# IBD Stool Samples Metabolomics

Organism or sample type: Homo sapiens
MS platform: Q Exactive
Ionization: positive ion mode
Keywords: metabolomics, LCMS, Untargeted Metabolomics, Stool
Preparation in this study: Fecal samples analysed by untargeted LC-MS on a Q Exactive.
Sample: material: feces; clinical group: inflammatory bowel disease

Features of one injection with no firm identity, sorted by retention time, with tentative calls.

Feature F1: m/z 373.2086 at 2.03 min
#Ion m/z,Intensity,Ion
373.2087,10000,precursor
86.0967,3435,C5H12N+
84.0809,2488,C5H10N+
283.1770,1769,C13H23N4O3+ (C3H6O3 lost)
70.0656,1676,C4H8N+
129.1027,1643,C6H13N2O+
72.0812,982,C4H10N+
120.0810,858,C8H10N+
90.9768,726,
130.0869,645,C6H12NO2+
168.8373,612,
97.0871,506,
84.0445,477,C4H6NO+
87.8797,460,
51.9491,448,
57.9976,404,
54.0640,389,
61.0018,365,
Interpretation: Tentative composition C16H29N4O6+.

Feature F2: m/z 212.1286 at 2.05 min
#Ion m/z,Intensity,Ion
212.1287,10000,precursor
166.1230,3535,C10H16NO+ (CH2O2 lost)
168.0809,1381,
150.0917,1342,C9H12NO+ (C2H6O2 lost)
88.0758,1149,C4H10NO+
100.0758,1123,C5H10NO+
112.0761,793,C6H10NO+
101.0599,583,C5H9O2+
154.0655,563,
124.0760,552,C7H10NO+ (C4H8O2 lost)
194.1181,540,C11H16NO2+ (H2O lost)
86.0966,430,C5H12N+
89.0598,393,
195.1235,370,
95.0493,322,C6H7O+
82.0654,315,C5H8N+
55.0548,311,C4H7+
167.1264,302,
148.1124,297,C10H14N+ (CH2O2 + H2O lost)
194.0816,293,
97.0651,259,C6H9O+
194.1292,249,
149.0961,248,C10H13O+ (CH5NO2 lost)
122.0968,248,C8H12N+ (C3H6O3 lost)
83.0496,235,C5H7O+
83.0857,216,C6H11+
135.0809,208,C9H11O+ (C2H7NO2 lost)
84.0809,204,C5H10N+
Interpretation: Ion C11H18NO3+, likely [M+H]+ of C11H17NO3; structure open.

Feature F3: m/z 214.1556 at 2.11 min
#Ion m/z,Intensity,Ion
146.0928,10000,C5H12N3O2+ (C5H8 lost)
214.1554,9854,precursor
168.0811,3154,
87.0442,2612,C4H7O2+
69.0703,2488,C5H9+
154.0656,1367,
170.1181,1354,C9H16NO2+ (CH4N2 lost)
169.0766,1353,
88.0759,1236,C4H10NO+
104.0708,1085,C4H10NO2+
86.0602,941,C4H8NO+
72.0811,775,C4H10N+
128.0822,730,C5H10N3O+ (C5H10O lost)
70.0655,726,C4H8N+
84.0809,631,C5H10N+
100.1122,623,C6H14N+
107.0861,617,C8H11+
100.0757,611,C5H10NO+
151.0756,533,
55.0548,527,C4H7+
60.0561,487,
110.0602,447,C6H8NO+
133.1015,439,
95.0858,423,C7H11+
170.0968,406,
Interpretation: Ion C10H20N3O2+, likely [M+H]+ of C10H19N3O2; structure open.
Structure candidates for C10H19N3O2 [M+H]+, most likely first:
  N-(3-carboxypropyl)-N-(3-methyl-2-butenyl) guanidine, CC(C)=CCN(CCCC(=O)O)C(=N)N, p=20%
  CC(C)=CCNC(N)=NCCCC(=O)O, p=10%
  CC(C)=CCOC(=O)CCCN=C(N)N (in silico), p=6%
  something else, p=64%

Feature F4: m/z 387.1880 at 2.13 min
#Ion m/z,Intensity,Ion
387.1878,10000,precursor
297.1562,2222,C13H21N4O4+ (C3H6O3 lost)
86.0966,1575,C5H12N+
84.0810,986,C5H10N+
72.0812,959,C4H10N+
70.0655,717,C4H8N+
101.0599,480,C5H9O2+
259.1293,455,C11H19N2O5+
89.0599,441,C4H9O2+
116.0711,379,C5H10NO2+
84.0447,319,C4H6NO+
91.8891,287,
110.0715,273,C5H8N3+
278.1642,273,C15H22N2O3+•
261.1342,243,
100.0760,243,C5H10NO+
129.1027,233,C6H13N2O+
177.1123,221,C8H17O4+
107.0067,221,
60.0449,214,C2H6NO+
160.8356,206,
85.8695,181,
Interpretation: Tentative composition C16H27N4O7+.

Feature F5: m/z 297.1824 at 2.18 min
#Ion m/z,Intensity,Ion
120.0811,10000,C8H10N+
297.1811,2703,precursor
86.0966,1246,C5H12N+
150.0586,1104,
121.0843,847,
199.0872,757,C12H11N2O+ (C3H14O3 lost)
87.0443,553,C4H7O2+
84.0811,481,C5H10N+
101.0600,406,C5H9O2+
Interpretation: Tentative composition C15H25N2O4+. A better scan would help confirm this.

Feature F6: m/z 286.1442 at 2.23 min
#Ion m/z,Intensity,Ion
286.1440,10000,precursor
186.0918,3572,C12H12NO+
86.0966,2581,C5H12N+
101.0599,1548,C5H9O2+
129.1027,1285,
72.0811,1033,C4H10N+
70.0655,888,C4H8N+
55.0548,828,C4H7+
150.0917,558,C9H12NO+
187.0951,515,
84.0809,509,C5H10N+
120.0810,485,C8H10N+
168.1021,410,C9H14NO2+
116.0707,403,C5H10NO2+
83.0493,326,C5H7O+
91.8897,285,
264.8730,284,
268.1183,252,
69.0701,243,C5H9+
143.1184,232,
230.1501,213,
175.1192,191,
132.1023,191,C6H14NO2+
100.0758,177,C5H10NO+
208.8839,174,
130.0867,166,C6H12NO2+
59.0497,165,C3H7O+
105.0701,159,C8H9+
Interpretation: Tentative composition C17H20NO3+.

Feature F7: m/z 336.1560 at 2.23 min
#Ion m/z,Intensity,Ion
180.1023,10000,C10H14NO2+
86.0966,1498,C5H12N+
181.1058,1115,
120.0811,1077,C8H10N+
80.0497,934,C5H6N+
70.0655,787,C4H8N+
157.0610,756,C6H9N2O3+
101.0599,718,C5H9O2+
72.0811,607,C4H10N+
84.0810,468,C5H10N+
129.1026,427,C6H13N2O+
Interpretation: Tentative composition C16H22N3O5+. This ion alone may not settle the call.

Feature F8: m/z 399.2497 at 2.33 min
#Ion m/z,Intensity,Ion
121.0651,10000,C8H9O+
70.0655,5864,C4H8N+
354.1913,5239,C18H28NO6+ (C2H7N lost)
336.1806,4358,C18H26NO5+ (C2H9NO lost)
138.0918,4092,C8H12NO+
144.1023,3674,C7H14NO2+
72.0811,2715,C4H10N+
318.1707,2311,C18H24NO4+ (C2H11NO2 lost)
86.0966,1793,C5H12N+
84.0810,1345,C5H10N+
248.1286,1295,
130.0866,1172,C6H12NO2+
262.1444,1144,
300.1599,1137,C18H22NO3+ (C2H13NO3 lost)
101.0599,1003,C5H9O2+
110.0715,842,
129.0551,834,C6H9O3+
111.0444,828,C6H7O2+
137.0602,751,C8H9O2+
122.0684,746,
116.0708,732,C5H10NO2+
164.0707,720,C9H10NO2+
337.1848,717,
278.1390,706,
71.0857,701,C5H11+
95.0492,662,C6H7O+
135.0811,638,C9H11O+
350.7044,603,
Interpretation: Ion C20H35N2O6+, likely [M+NH4]+ of C20H31NO6; structure open.

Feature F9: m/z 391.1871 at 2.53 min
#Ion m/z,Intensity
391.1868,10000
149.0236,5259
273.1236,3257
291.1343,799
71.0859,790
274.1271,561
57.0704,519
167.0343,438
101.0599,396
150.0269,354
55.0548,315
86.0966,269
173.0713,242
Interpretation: Ranked ion formulas (unconfirmed): C20H27N2O6+ 0.72. Assuming C20H27N2O6+: fragments: 291.1343 C15H19N2O4+, 273.1236 C15H17N2O3+, 173.0713 C10H9N2O+, 167.0343 C8H7O4+, 149.0236 C8H5O3+, 101.0599 C5H9O2+, 86.0966 C5H12N+, 71.0859 C5H11+, 57.0704 C4H9+, 55.0548 C4H7+.

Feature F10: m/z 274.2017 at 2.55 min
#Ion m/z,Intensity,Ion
274.2015,10000,precursor
238.1801,1477,C14H24NO2+ (2 H2O lost)
101.0600,1443,C5H9O2+
228.1017,1165,
112.0759,1028,C6H10NO+
100.0758,872,C5H10NO+
55.0548,769,C4H7+
156.1384,690,C9H18NO+
84.0810,568,C5H10N+
174.1496,499,C9H20NO2+
126.0555,479,C6H8NO2+
120.0810,462,C8H10N+
258.2065,439,
86.0967,416,C5H12N+
205.9903,383,
95.0857,381,C7H11+
256.1002,380,
210.1861,375,C13H24NO+ (CH2O2 + H2O lost)
130.0866,367,C6H12NO2+
56.0501,352,C3H6N+
202.0860,298,
229.1058,297,
233.9851,294,
130.0654,293,C9H8N+
139.9338,289,
229.1344,286,
126.0918,285,C7H12NO+
173.1082,285,
Interpretation: Ion C14H28NO4+, likely [M+H]+ of C14H27NO4; structure open.

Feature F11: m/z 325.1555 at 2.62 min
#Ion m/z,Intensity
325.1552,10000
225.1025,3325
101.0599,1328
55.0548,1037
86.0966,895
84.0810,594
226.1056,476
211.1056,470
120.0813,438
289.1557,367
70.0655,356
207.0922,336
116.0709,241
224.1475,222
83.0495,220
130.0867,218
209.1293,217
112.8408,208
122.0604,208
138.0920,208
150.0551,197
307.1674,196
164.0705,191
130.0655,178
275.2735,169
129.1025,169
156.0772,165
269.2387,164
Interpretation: Ranked ion formulas (unconfirmed): C19H21N2O3+ 0.65. The first would be C19H20N2O3 as [M+H]+. Assuming C19H21N2O3+: assigned ions: 225.1025 C14H13N2O+, 209.1293 C11H17N2O2+, 207.0922 C14H11N2+, 164.0705 C9H10NO2+, 150.0551 C8H8NO2+, 138.0920 C8H12NO+, 130.0867 C6H12NO2+, 130.0655 C9H8N+, 129.1025 C6H13N2O+, 122.0604 C7H8NO+, 120.0813 C8H10N+, 116.0709 C5H10NO2+, 101.0599 C5H9O2+, 86.0966 C5H12N+, 84.0810 C5H10N+, 83.0495 C5H7O+, 70.0655 C4H8N+, 55.0548 C4H7+.

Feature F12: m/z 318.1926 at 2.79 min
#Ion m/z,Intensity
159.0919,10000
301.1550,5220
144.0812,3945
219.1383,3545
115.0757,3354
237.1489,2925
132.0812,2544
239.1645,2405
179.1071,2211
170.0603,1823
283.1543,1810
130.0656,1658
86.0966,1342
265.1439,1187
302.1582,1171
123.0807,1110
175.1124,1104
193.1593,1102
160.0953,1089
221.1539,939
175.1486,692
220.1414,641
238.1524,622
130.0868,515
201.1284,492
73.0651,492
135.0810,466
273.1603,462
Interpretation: By mass alone: 159.0919 C10H11N2+, 144.0812 C10H10N+, 132.0812 C9H10N+, 130.0868 C6H12NO2+, 130.0656 C9H8N+, 123.0807 C8H11O+, 115.0757 C6H11O2+, 86.0966 C5H12N+. Commonly read as 159.0919 (tryptophan immonium), 130.0656 (indole methylene), though other structures fit.

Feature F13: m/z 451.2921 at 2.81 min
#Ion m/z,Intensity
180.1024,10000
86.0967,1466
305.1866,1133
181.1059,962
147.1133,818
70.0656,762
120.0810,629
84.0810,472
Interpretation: Ranked ion formulas (unconfirmed): C23H39N4O5+ 0.38. By mass alone: 147.1133 C6H15N2O2+, 120.0810 C8H10N+, 86.0967 C5H12N+, 70.0656 C4H8N+.

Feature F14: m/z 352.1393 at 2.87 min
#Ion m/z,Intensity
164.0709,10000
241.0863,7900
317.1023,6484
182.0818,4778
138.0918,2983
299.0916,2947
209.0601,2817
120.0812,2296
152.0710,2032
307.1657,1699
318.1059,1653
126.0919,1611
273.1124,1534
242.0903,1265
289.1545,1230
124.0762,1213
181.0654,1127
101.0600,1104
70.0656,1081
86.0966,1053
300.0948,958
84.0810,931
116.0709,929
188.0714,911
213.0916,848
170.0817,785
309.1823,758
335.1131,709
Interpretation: Ranked ion formulas (unconfirmed): C17H22NO7+ 0.85. Assuming C17H22NO7+: fragments: 335.1131 C17H19O7+, 317.1023 C17H17O6+, 299.0916 C17H15O5+, 273.1124 C16H17O4+, 241.0863 C15H13O3+, 213.0916 C14H13O2+, 209.0601 C14H9O2+, 188.0714 C11H10NO2+, 182.0818 C9H12NO3+, 181.0654 C13H9O+, 170.0817 C8H12NO3+, 164.0709 C9H10NO2+, 152.0710 C8H10NO2+, 101.0600 C5H9O2+. Mass differences fit H2O + NH3 to 317.1023.

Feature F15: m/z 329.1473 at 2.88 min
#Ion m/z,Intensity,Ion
329.1475,10000,precursor
184.0432,3406,
170.1541,944,C10H20NO+
221.0448,927,
191.0557,925,C8H10NNaO3+•
86.0966,751,C5H12N+
105.0699,692,C8H9+
72.0812,668,C4H10N+
311.1755,668,
210.0919,659,C14H12NO+
132.0425,536,C6H7NNaO+
91.8899,476,
100.0757,462,C5H10NO+
311.1038,458,
180.1026,394,C10H14NO2+
194.0682,387,C9H10N2O3+•
172.1333,386,C9H18NO2+
83.0857,352,C6H11+
124.0759,347,C7H10NO+
84.0811,320,C5H10N+
295.8925,319,
81.0700,317,C6H9+
64.0613,278,
55.0651,260,
Interpretation: Tentative composition C16H22N2NaO4+. This ion alone may not settle the call.

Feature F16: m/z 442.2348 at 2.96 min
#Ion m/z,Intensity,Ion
89.0599,10000,
133.0864,4302,
317.1501,3840,C17H21N2O4+
69.0339,2937,C4H5O+
87.0443,2847,C4H7O2+
299.1394,2722,C17H19N2O3+
86.0966,2292,C5H12N+
99.0442,1849,C5H7O2+
111.0443,1299,C6H7O2+
72.0812,964,C4H10N+
300.1429,848,
83.0494,716,C5H7O+
136.0762,694,C8H10NO+
120.0811,677,C8H10N+
144.0784,609,
155.0706,607,C8H11O3+
241.1364,602,
318.1536,601,
303.0221,583,
177.1125,564,
249.1606,555,C14H21N2O2+
122.0654,546,
171.1495,526,C9H19N2O+
73.0289,501,C3H5O2+
70.0655,483,C4H8N+
442.2338,475,precursor
180.1023,446,C10H14NO2+
73.0653,444,C4H9O+
Interpretation: Ion C24H32N3O5+, likely [M+H]+ of C24H31N3O5; structure open. A better scan would help confirm this.
Structure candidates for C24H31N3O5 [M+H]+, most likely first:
  Tyr-Phe-Leu, CC(C)CC(NC(=O)C(Cc1ccccc1)NC(=O)C(N)Cc1ccc(O)cc1)C(=O)O, p=7%
  Tyr-Leu-Phe, CC(C)CC(NC(=O)C(N)Cc1ccc(O)cc1)C(=O)NC(Cc1ccccc1)C(=O)O, p=7%
  Phe-Tyr-Leu, CC(C)CC(NC(=O)C(Cc1ccc(O)cc1)NC(=O)C(N)Cc1ccccc1)C(=O)O, p=5%
  Leu-Tyr-Phe, CC(C)CC(N)C(=O)NC(Cc1ccc(O)cc1)C(=O)NC(Cc1ccccc1)C(=O)O, p=4%
  something else, p=77%

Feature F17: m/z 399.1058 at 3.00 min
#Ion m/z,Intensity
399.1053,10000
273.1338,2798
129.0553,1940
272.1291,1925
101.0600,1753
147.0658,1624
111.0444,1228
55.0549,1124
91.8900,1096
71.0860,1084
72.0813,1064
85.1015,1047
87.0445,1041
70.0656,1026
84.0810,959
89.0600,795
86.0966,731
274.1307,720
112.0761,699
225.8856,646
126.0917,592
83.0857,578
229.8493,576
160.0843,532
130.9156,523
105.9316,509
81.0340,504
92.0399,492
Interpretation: By mass alone: 147.0658 C6H11O4+, 129.0553 C6H9O3+, 126.0917 C7H12NO+, 112.0761 C6H10NO+, 111.0444 C6H7O2+, 101.0600 C5H9O2+, 89.0600 C4H9O2+, 87.0445 C4H7O2+, 86.0966 C5H12N+, 85.1015 C6H13+, 84.0810 C5H10N+, 83.0857 C6H11+, 81.0340 C5H5O+, 72.0813 C4H10N+, 71.0860 C5H11+, 70.0656 C4H8N+, 55.0549 C4H7+. Commonly read as 89.0600 (polyethylene glycol unit), 86.0966 (leucine or isoleucine immonium), 84.0810 (lysine or pipecolate immonium), though other structures fit.

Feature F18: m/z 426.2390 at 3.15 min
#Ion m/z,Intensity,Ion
120.0811,10000,C8H10N+
86.0966,8877,C5H12N+
233.1651,5312,C14H21N2O+
261.1601,1306,C15H21N2O2+
313.1548,817,C18H21N2O3+
234.1688,792,
166.0865,654,C9H12NO2+
121.0845,634,
180.1023,558,C10H14NO2+
87.0999,553,
Interpretation: [M+H]+ of C24H31N3O4; a weak lead is Leu-Phe-Phe, CC(C)CC(N)C(=O)NC(Cc1ccccc1)C(=O)NC(Cc1ccccc1)C(=O)O or something close to it.
Structure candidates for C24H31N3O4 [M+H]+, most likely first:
  Phe-Leu-Phe, CC(C)CC(NC(=O)C(N)Cc1ccccc1)C(=O)NC(Cc1ccccc1)C(=O)O, p=25%
  Leu-Phe-Phe, CC(C)CC(N)C(=O)NC(Cc1ccccc1)C(=O)NC(Cc1ccccc1)C(=O)O, p=14%
  Phe-Phe-Leu, CC(C)CC(NC(=O)C(Cc1ccccc1)NC(=O)C(N)Cc1ccccc1)C(=O)O, p=4%
  Phe-Ile-Phe, CCC(C)C(NC(=O)C(N)Cc1ccccc1)C(=O)NC(Cc1ccccc1)C(=O)O, p=3%
  something else, p=54%

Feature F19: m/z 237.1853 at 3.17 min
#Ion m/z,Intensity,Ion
95.0857,10000,C7H11+
109.1014,5928,C8H13+
237.1851,4910,precursor
81.0701,3982,C6H9+
121.1016,3940,C9H13+
123.1170,2288,C9H15+
89.0598,2078,
146.0605,1818,
111.1172,1361,C8H15+
147.0683,1182,
137.1331,1179,C10H17+
177.1644,1093,C13H21+ (C2H4O2 lost)
97.1013,1047,C7H13+
157.1225,1044,C9H17O2+ (C6H8 lost)
123.0807,1031,C8H11O+
69.0703,1025,C5H9+
67.0546,998,C5H7+
55.0548,968,C4H7+
180.1027,930,
107.0859,927,C8H11+
96.0890,922,
83.0857,891,C6H11+
133.0862,770,
139.1122,752,C9H15O+ (C6H10O lost)
119.0861,662,C9H11+
213.9234,648,
163.1122,635,C11H15O+ (C4H10O lost)
99.0805,600,C6H11O+
Interpretation: Ion C15H25O2+, likely [M+H]+ of C15H24O2; structure open.
